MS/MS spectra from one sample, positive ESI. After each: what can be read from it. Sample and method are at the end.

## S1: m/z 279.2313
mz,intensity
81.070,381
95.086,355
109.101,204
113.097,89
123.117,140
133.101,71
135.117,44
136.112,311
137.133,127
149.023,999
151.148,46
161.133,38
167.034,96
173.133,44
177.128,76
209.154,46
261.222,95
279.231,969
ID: Low-mass fragments fit 137.133 C10H17+, 123.117 C9H15+, 113.097 C7H13O+, 109.101 C8H13+, 95.086 C7H11+, 81.070 C6H9+. No confident formula. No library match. RT 294 s.

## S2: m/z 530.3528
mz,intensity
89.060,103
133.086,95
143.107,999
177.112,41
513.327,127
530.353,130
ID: Low-mass fragments fit 89.060 C4H9O2+. No confident formula. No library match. RT 298 s.

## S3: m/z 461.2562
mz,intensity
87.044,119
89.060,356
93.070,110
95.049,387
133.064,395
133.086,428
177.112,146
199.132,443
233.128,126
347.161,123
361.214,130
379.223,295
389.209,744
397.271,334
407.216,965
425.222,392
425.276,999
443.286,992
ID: Low-mass fragments fit 93.070 C7H9+, 89.060 C4H9O2+, 87.044 C4H7O2+. Possible markers: 89.060 (polyethylene glycol unit). No confident formula. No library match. RT 294 s.

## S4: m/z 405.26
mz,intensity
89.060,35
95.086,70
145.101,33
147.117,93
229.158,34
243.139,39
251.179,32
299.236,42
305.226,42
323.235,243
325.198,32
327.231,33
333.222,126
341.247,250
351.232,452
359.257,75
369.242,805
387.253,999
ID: Low-mass fragments fit 147.117 C11H15+, 95.086 C7H11+. No confident formula. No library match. RT 309 s.

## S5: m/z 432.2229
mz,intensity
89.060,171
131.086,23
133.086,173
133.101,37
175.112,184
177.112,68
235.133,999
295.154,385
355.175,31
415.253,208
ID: Low-mass fragments fit 89.060 C4H9O2+. Possible markers: 89.060 (polyethylene glycol unit). No confident formula. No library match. RT 298 s.

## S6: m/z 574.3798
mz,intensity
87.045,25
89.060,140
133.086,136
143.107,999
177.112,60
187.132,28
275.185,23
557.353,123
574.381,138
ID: Low-mass fragments fit 89.060 C4H9O2+. No confident formula. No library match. RT 300 s.

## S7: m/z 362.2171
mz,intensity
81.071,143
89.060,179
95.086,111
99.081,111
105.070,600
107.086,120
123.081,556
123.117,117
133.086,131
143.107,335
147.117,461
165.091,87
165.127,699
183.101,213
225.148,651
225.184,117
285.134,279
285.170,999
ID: Low-mass fragments fit 147.117 C11H15+, 123.117 C9H15+, 107.086 C8H11+, 105.070 C8H9+, 99.081 C6H11O+, 95.086 C7H11+, 89.060 C4H9O2+, 81.071 C6H9+. Possible markers: 89.060 (polyethylene glycol unit). No confident formula. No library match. RT 299 s.

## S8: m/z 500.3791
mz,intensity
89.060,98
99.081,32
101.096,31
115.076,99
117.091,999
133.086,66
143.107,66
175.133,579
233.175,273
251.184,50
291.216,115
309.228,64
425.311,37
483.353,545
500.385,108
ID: Low-mass fragments fit 89.060 C4H9O2+. No confident formula. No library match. RT 303 s.

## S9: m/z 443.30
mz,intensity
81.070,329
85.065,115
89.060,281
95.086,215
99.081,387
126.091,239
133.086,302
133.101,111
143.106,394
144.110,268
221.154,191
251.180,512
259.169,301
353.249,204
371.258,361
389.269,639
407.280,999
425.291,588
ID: Low-mass fragments fit 99.081 C6H11O+, 95.086 C7H11+, 89.060 C4H9O2+, 85.065 C5H9O+, 81.070 C6H9+. Possible markers: 89.060 (polyethylene glycol unit). No confident formula. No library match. RT 299 s.

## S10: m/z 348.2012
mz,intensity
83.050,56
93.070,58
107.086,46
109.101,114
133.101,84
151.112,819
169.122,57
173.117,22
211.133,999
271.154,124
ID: Low-mass fragments fit 109.101 C8H13+, 93.070 C7H9+, 83.050 C5H7O+. No confident formula. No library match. RT 305 s.

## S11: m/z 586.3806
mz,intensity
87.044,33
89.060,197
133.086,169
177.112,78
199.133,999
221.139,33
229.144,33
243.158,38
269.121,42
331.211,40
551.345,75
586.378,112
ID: Low-mass fragments fit 89.060 C4H9O2+. Possible markers: 89.060 (polyethylene glycol unit). No confident formula. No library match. RT 286 s.

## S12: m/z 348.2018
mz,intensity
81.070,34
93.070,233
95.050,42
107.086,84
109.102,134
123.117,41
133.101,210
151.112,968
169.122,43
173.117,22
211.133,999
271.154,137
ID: Low-mass fragments fit 109.102 C8H13+, 107.086 C8H11+, 93.070 C7H9+. No confident formula. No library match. RT 299 s.

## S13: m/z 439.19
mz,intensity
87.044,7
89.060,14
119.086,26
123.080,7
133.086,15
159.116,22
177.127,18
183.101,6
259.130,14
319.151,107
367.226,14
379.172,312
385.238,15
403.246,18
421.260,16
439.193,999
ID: Low-mass fragments fit 159.116 C12H15+, 119.086 C9H11+. No confident formula. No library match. RT 300 s.

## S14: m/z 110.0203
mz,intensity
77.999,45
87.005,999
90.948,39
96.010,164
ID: Reads as magnesium adduct ion (MgC2H4N3O+). RT 290 s.

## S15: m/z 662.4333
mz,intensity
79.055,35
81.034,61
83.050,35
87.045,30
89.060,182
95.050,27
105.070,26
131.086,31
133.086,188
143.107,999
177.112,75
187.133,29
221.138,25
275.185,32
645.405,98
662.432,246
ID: Low-mass fragments fit 89.060 C4H9O2+, 81.034 C5H5O+. Possible markers: 89.060 (polyethylene glycol unit). No confident formula. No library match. RT 303 s.

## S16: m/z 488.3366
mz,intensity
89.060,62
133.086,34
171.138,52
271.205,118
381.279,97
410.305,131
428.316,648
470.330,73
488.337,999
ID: Low-mass fragments fit 89.060 C4H9O2+. No confident formula. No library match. RT 307 s.

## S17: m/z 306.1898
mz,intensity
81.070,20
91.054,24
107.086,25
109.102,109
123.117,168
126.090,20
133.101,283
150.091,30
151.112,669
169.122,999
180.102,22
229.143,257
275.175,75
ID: Low-mass fragments fit 123.117 C9H15+, 109.102 C8H13+. No confident formula. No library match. RT 296 s.

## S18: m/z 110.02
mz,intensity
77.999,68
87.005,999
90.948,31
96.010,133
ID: Reads as magnesium adduct ion (MgC2H4N3O+). RT 304 s.

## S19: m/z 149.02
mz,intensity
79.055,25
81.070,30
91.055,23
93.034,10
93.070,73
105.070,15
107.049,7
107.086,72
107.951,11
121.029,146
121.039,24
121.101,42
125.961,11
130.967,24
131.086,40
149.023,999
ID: Low-mass fragments fit 93.034 C6H5O+. No confident formula. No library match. RT 293 s.

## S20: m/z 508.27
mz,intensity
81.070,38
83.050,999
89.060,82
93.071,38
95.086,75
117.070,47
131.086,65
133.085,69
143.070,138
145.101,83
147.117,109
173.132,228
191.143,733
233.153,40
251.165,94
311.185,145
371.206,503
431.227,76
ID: Low-mass fragments fit 173.132 C13H17+, 147.117 C11H15+, 145.101 C11H13+, 131.086 C10H11+, 95.086 C7H11+, 89.060 C4H9O2+, 83.050 C5H7O+. No confident formula. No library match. RT 305 s.

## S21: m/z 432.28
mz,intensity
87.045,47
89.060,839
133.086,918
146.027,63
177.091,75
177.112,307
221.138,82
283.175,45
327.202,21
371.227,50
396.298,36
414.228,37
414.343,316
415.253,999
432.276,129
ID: Low-mass fragments fit 89.060 C4H9O2+. Possible markers: 89.060 (polyethylene glycol unit). No confident formula. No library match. RT 284 s.

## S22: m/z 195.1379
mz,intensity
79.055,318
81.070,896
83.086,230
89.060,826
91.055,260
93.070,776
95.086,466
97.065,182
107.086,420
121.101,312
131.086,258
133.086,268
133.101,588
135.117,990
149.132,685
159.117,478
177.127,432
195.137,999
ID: Low-mass fragments fit 149.132 C11H17+, 135.117 C10H15+, 121.101 C9H13+, 107.086 C8H11+, 97.065 C6H9O+, 95.086 C7H11+, 93.070 C7H9+, 91.055 C7H7+, 89.060 C4H9O2+, 83.086 C6H11+, 81.070 C6H9+, 79.055 C6H7+. Possible markers: 91.055 (benzyl or tropylium), 89.060 (polyethylene glycol unit). No confident formula. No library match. RT 285 s.

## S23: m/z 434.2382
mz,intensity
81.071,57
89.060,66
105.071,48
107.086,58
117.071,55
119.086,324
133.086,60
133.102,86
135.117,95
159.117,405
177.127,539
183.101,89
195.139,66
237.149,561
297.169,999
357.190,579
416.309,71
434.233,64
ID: Low-mass fragments fit 159.117 C12H15+, 135.117 C10H15+, 119.086 C9H11+, 117.071 C9H9+, 107.086 C8H11+, 89.060 C4H9O2+, 81.071 C6H9+. No confident formula. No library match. RT 304 s.

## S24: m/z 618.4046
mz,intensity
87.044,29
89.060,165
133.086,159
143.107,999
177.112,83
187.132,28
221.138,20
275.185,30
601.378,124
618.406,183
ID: Low-mass fragments fit 89.060 C4H9O2+. Possible markers: 89.060 (polyethylene glycol unit). No confident formula. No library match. RT 302 s.

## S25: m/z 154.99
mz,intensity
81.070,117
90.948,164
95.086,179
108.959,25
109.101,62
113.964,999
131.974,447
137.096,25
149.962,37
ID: Reads as iron adduct ion (FeC4H7N2O+). RT 292 s.

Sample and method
Sample origin: Homo sapiens
MS platform: Q Exactive
Method: Q Exactive
Material: feces
Title: AMG SeedGrant
